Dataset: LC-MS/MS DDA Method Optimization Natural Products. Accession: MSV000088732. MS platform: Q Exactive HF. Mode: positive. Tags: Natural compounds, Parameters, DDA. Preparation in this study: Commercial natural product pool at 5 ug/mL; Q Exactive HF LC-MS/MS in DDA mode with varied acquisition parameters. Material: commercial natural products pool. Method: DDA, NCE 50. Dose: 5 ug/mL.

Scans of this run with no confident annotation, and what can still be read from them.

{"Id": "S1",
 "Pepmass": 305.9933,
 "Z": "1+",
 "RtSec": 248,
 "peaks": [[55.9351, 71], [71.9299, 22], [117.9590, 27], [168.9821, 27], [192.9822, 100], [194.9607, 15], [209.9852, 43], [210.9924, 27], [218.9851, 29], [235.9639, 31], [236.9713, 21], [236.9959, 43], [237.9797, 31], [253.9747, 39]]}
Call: Reads as inorganic or metal-containing ion.

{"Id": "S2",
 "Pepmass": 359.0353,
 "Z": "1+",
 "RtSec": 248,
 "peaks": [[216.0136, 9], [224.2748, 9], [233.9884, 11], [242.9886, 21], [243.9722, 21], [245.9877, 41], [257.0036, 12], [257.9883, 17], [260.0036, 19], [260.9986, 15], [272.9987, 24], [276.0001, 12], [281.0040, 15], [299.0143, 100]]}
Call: Ion formula probably C12H16BrN4O4+.
Annotated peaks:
  216.0136: C7H11BrN3+
  233.9884: C6H9BrN3O2+
  242.9886: C7H8BrN4O+
  243.9722: C7H7BrN3O2+
  245.9877: C7H9BrN3O2+
  257.0036: C8H10BrN4O+
  257.9883: C8H9BrN3O2+
  260.0036: C8H11BrN3O2+
  260.9986: C7H10BrN4O2+
  272.9987: C8H10BrN4O2+
  281.0040: C10H10BrN4O+
  299.0143: C10H12BrN4O2+

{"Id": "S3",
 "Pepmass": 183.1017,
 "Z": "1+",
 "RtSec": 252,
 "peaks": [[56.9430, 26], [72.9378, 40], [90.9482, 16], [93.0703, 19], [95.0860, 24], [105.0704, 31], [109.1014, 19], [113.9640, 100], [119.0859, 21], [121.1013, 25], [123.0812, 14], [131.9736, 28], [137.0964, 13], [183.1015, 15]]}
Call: Ion formula probably C10H15O3+. Some main peaks are unassigned, so the spectrum may be mixed.
